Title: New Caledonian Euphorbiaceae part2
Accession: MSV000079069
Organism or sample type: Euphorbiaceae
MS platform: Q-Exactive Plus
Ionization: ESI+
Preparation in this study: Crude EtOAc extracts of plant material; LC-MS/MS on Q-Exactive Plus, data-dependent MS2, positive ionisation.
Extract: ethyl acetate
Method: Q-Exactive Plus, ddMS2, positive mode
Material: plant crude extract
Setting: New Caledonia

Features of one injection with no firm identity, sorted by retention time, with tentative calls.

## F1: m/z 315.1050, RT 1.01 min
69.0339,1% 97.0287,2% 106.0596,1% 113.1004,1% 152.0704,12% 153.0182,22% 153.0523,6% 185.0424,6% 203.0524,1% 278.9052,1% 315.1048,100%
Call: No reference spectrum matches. No formula scored well. By mass alone: 97.0287 C5H5O2+, 69.0339 C4H5O+.

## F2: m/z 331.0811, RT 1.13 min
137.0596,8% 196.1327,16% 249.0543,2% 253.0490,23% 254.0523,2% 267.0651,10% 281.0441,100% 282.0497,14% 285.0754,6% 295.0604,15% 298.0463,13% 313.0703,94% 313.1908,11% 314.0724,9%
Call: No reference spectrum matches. No formula scored well.

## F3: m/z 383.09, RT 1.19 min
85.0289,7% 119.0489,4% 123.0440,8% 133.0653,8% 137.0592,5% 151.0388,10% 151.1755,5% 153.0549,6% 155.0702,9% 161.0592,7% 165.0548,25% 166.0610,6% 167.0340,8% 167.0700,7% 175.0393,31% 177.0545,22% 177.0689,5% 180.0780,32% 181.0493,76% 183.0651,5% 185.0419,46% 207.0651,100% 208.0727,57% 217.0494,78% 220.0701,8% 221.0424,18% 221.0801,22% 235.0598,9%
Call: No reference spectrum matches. No formula scored well. By mass alone: 155.0702 C8H11O3+, 153.0549 C8H9O3+, 123.0440 C7H7O2+, 85.0289 C4H5O2+.

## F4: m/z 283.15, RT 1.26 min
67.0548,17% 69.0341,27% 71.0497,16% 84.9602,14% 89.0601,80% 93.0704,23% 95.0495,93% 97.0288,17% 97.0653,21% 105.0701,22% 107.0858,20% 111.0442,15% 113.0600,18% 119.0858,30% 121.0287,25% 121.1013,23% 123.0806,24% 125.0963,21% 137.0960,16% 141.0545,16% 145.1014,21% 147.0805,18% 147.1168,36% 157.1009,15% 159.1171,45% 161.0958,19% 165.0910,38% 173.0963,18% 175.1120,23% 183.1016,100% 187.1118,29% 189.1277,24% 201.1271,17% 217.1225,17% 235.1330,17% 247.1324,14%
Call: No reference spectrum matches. No formula scored well. By mass alone: 159.1171 C12H15+, 147.1168 C11H15+, 145.1014 C11H13+, 125.0963 C8H13O+, 119.0858 C9H11+, 113.0600 C6H9O2+, 107.0858 C8H11+, 105.0701 C8H9+, 93.0704 C7H9+, 89.0601 C4H9O2+, 71.0497 C4H7O+, 69.0341 C4H5O+, 67.0548 C5H7+.

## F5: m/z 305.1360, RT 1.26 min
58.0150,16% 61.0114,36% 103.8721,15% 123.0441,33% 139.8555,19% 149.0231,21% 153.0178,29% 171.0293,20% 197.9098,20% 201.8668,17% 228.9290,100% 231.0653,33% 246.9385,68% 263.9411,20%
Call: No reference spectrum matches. No formula scored well. By mass alone: 171.0293 C7H7O5+, 123.0441 C7H7O2+.

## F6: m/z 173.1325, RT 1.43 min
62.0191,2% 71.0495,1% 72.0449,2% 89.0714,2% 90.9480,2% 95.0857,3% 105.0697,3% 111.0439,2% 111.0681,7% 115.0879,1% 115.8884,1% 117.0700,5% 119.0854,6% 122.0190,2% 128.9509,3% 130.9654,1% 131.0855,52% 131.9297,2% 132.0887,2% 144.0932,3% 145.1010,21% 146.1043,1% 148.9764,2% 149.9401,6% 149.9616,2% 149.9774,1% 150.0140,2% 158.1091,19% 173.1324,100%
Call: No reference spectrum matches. No formula scored well. By mass alone: 145.1010 C11H13+, 131.0855 C10H11+, 119.0854 C9H11+, 117.0700 C9H9+, 105.0697 C8H9+, 95.0857 C7H11+.

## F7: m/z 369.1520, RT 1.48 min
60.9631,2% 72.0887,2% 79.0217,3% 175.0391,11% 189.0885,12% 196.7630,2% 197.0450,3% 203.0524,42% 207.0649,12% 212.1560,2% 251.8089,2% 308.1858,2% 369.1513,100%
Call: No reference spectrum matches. No formula scored well.

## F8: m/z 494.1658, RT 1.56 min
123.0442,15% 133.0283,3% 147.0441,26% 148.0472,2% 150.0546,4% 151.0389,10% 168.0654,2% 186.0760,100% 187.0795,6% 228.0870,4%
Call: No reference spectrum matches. No formula scored well. By mass alone: 151.0389 C8H7O3+, 123.0442 C7H7O2+.
